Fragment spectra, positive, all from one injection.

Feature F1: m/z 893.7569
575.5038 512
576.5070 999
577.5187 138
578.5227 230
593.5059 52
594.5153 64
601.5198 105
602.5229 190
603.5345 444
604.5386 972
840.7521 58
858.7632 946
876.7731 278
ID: Best ion formula, uncertain: C56H102NaO6+. Retention 9.5 min.

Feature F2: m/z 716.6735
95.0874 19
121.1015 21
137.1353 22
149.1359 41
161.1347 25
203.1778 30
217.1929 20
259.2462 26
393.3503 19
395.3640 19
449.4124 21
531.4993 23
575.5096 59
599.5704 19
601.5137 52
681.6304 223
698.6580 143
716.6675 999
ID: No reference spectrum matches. Formula candidates: C50H86NO+, score 0.35. By mass alone: 121.1015 C9H13+. Retention 9.5 min.

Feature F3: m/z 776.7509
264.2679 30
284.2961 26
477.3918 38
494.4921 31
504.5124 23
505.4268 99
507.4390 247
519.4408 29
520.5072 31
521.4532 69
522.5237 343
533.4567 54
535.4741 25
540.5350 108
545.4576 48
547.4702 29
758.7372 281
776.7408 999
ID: [M+H]+ of C50H97NO4; a weak lead is CCCCCCCCCCCCCC=CC(O)C(COC(=O)CCCCCCCCCCCCCCC)NC(=O)CCCCCCCCCCCCCCC or something close to it. Class: Fatty Acyls. A better scan would help confirm this. Retention 9.5 min.
Ranked candidates for C50H97NO4 [M+H]+: CCCCCCCCCCCCCC=CC(O)C(COC(=O)CCCCCCCCCCCCCCC)NC(=O)CCCCCCCCCCCCCCC (0.63) | CCCCCCCCCCCCCC=CC(O)C(CO)N(C(=O)CCCCCCCCCCCCCCC)C(=O)CCCCCCCCCCCCCCC (0.04) | something else (0.33)
Peaks: 264.2679 C18H34N+ | 284.2961 C18H38NO+ | 494.4921 C32H64NO2+ | 504.5124 C34H66NO+ | 507.4390 C32H59O4+ | 520.5072 C34H66NO2+ | 522.5237 C34H68NO2+ | 535.4741 C34H63O4+ | 540.5350 C34H70NO3+ | 758.7372 C50H96NO3+ (loss of H2O) | 776.7408 precursor

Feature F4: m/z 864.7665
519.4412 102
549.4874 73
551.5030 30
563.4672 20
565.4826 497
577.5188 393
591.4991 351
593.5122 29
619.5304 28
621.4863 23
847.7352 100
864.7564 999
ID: Best ion formula, uncertain: C53H102NO7+. Retention 9.6 min.
Peaks: 519.4412 C33H59O4+ | 549.4874 C35H65O4+ | 551.5030 C35H67O4+ | 563.4672 C35H63O5+ | 565.4826 C35H65O5+ | 577.5188 C37H69O4+ | 591.4991 C37H67O5+ | 593.5122 C37H69O5+ | 619.5304 C39H71O5+ | 847.7352 C53H99O7+ (loss of NH3) | 864.7564 precursor

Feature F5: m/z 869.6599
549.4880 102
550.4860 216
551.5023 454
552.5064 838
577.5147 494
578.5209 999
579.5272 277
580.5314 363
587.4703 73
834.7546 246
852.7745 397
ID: Best ion formula, uncertain: C55H90NaO6+. Another ion of the same compound would help confirm this. Retention 9.6 min.

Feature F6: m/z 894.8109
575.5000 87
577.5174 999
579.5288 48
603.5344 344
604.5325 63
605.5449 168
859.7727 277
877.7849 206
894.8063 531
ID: Best ion formula, uncertain: C55H108NO7+. Retention 9.6 min.
Peaks: 577.5174 C37H69O4+ | 859.7727 C55H103O6+ (loss of H2O + NH3) | 877.7849 C55H105O7+ (loss of NH3) | 894.8063 precursor

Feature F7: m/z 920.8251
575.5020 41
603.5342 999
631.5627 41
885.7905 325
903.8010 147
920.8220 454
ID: Best ion formula, uncertain: C57H110NO7+. Retention 9.6 min.
Peaks: 575.5020 C37H67O4+ | 603.5342 C39H71O4+ | 631.5627 C41H75O4+ | 885.7905 C57H105O6+ (loss of H2O + NH3) | 903.8010 C57H107O7+ (loss of NH3) | 920.8220 precursor

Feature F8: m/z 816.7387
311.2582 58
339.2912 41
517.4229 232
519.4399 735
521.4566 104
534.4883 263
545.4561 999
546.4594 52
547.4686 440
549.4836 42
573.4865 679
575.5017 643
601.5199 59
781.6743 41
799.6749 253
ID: Best ion formula, uncertain: C52H98NO5+. Retention 9.6 min.
Peaks: 311.2582 C19H35O3+ | 339.2912 C21H39O3+ | 517.4229 C33H57O4+ | 519.4399 C33H59O4+ | 521.4566 C33H61O4+ | 534.4883 C34H64NO3+ | 545.4561 C35H61O4+ | 573.4865 C37H65O4+ | 575.5017 C37H67O4+ | 601.5199 C39H69O4+

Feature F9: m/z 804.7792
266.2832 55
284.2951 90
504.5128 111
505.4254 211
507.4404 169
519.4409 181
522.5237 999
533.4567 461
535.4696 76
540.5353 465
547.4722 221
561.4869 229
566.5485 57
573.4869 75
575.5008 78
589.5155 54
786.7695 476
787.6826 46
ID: Best ion formula, uncertain: C52H102NO4+. Retention 9.8 min.
Ranked candidates for C52H101NO4 [M+H]+: CCCCCCCCC=CCCCCCCCC(=O)OCC(NC(=O)CCCCCCCCCCCCCCC)C(O)CCCCCCCCCCCCCCC (in silico) (0.14) | something else (0.86)
Peaks: 266.2832 C18H36N+ | 284.2951 C18H38NO+ | 504.5128 C34H66NO+ | 507.4404 C32H59O4+ | 522.5237 C34H68NO2+ | 535.4696 C34H63O4+ | 540.5353 C34H70NO3+ | 566.5485 C36H72NO3+ | 786.7695 C52H100NO3+ (loss of H2O)

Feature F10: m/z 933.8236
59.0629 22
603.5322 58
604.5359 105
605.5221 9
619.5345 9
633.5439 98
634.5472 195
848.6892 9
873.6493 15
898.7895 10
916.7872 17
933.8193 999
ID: Best ion formula, uncertain: C57H109N2O7+. Another ion of the same compound would help confirm this. Retention 9.8 min.
Peaks: 898.7895 C57H104NO6+ (loss of H2O + NH3) | 933.8193 precursor

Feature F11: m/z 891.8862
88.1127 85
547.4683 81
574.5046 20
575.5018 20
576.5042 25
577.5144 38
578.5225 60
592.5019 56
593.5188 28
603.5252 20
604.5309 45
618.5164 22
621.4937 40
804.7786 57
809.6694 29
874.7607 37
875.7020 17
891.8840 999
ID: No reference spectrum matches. Formula: undetermined. By mass alone: 88.1127 C5H14N+. Retention 9.8 min.

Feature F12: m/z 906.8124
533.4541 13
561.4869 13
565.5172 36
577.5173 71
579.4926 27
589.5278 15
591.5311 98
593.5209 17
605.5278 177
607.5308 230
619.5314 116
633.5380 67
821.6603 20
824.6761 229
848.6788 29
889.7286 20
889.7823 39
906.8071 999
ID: Best ion formula, uncertain: C56H108NO7+. Retention 9.9 min.
Peaks: 533.4541 C34H61O4+ | 561.4869 C36H65O4+ | 565.5172 C36H69O4+ | 577.5173 C37H69O4+ | 591.5311 C38H71O4+ | 607.5308 C38H71O5+ | 619.5314 C39H71O5+ | 889.7823 C56H105O7+ (loss of NH3) | 906.8071 precursor

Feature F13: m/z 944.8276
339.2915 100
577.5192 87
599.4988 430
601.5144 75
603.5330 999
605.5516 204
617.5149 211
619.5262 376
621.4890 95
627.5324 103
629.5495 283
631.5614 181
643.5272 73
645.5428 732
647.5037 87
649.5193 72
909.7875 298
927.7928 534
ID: C59H110NO7+; most likely C59H106O7 as [M+NH4]+. No structure assigned. Retention 9.9 min.
Peaks: 577.5192 C37H69O4+ | 603.5330 C39H71O4+ | 605.5516 C39H73O4+ | 617.5149 C39H69O5+ | 619.5262 C39H71O5+ | 627.5324 C41H71O4+ | 629.5495 C41H73O4+ | 643.5272 C41H71O5+ | 645.5428 C41H73O5+ | 909.7875 C59H105O6+ (loss of H2O + NH3)

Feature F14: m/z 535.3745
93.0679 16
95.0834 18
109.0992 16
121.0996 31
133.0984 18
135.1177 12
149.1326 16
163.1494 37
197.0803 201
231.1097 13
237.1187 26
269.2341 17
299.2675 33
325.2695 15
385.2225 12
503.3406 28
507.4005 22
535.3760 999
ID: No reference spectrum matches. Formula: undetermined. By mass alone: 149.1326 C11H17+, 135.1177 C10H15+. Retention 10.0 min.

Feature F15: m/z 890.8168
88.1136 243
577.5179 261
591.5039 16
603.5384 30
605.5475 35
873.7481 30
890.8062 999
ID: Best ion formula, uncertain: C56H108NO6+. The call may need more than this one scan. Retention 10.2 min.
Peaks: 577.5179 C37H69O4+ | 603.5384 C39H71O4+ | 605.5475 C39H73O4+

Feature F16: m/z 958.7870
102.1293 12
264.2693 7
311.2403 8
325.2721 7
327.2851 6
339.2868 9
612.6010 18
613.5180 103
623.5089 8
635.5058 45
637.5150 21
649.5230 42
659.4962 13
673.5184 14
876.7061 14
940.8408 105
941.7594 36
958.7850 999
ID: Composition C62H104NO6+; not identified further. Retention 10.2 min.
Peaks: 264.2693 C18H34N+ | 325.2721 C20H37O3+ | 613.5180 C40H69O4+ | 635.5058 C42H67O4+ | 649.5230 C43H69O4+ | 673.5184 C45H69O4+ | 876.7061 C56H94NO6+ (loss of C6H10) | 941.7594 C62H101O6+ (loss of NH3) | 958.7850 precursor

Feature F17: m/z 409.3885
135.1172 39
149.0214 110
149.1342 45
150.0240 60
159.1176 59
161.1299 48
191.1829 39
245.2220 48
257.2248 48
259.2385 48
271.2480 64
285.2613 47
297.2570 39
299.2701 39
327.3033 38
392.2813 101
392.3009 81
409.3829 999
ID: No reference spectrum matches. Formula: undetermined. By mass alone: 159.1176 C12H15+, 135.1172 C10H15+. Retention 10.2 min.

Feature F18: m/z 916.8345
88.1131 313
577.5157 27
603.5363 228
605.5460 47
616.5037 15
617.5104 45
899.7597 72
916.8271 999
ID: Composition C58H110NO6+; not identified further. Retention 10.2 min.

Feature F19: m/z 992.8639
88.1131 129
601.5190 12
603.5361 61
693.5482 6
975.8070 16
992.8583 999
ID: Best ion formula, uncertain: C64H114NO6+. A better scan would help confirm this. Retention 10.3 min.
Peaks: 601.5190 C39H69O4+ | 603.5361 C39H71O4+ | 693.5482 C45H73O5+ | 992.8583 precursor

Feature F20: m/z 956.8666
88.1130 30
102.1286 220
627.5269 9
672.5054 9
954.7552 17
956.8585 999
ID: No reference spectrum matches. Formula: undetermined. By mass alone: 102.1286 C6H16N+, 88.1130 C5H14N+. Retention 10.3 min.

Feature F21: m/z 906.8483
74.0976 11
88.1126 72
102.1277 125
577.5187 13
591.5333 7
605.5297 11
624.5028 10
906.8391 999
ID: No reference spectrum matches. Formula: undetermined. By mass alone: 102.1277 C6H16N+, 88.1126 C5H14N+. Retention 10.4 min.

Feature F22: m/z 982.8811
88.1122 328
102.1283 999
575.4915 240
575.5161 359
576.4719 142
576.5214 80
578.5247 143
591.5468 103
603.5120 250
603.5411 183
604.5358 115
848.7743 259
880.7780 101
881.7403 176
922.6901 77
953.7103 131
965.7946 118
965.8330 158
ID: Best ion formula, uncertain: C63H116NO6+. Retention 10.4 min.
Peaks: 575.4915 C36H65NO4+• | 576.4719 C36H64O5+• | 591.5468 C42H71O+ | 848.7743 C53H102NO6+ (loss of C10H14) | 880.7780 C57H102NO5+ (loss of C6H14O)

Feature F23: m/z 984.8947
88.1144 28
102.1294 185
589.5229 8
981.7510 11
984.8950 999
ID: Best ion formula, uncertain: C63H118NO6+. A better scan would help confirm this. Retention 10.5 min.

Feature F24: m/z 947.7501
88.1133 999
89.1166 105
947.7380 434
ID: Composition C59H104KO6+; not identified further. Another ion of the same compound would help confirm this. Retention 10.5 min.

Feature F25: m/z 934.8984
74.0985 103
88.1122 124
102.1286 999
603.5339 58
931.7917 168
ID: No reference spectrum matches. Formula: undetermined. By mass alone: 102.1286 C6H16N+, 88.1122 C5H14N+. Retention 10.6 min.

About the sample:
Sample origin: Homo sapiens
Dose: 200 µM oleate for 24 h
Strain: HuH-7_Lok
Material: HuH-7_Lok liver cell line cells
Genotype: PPP1R3B knockdown (shRNA)
Medium: delipidated serum DMEM
Treatment: BSA-oleate
Dataset: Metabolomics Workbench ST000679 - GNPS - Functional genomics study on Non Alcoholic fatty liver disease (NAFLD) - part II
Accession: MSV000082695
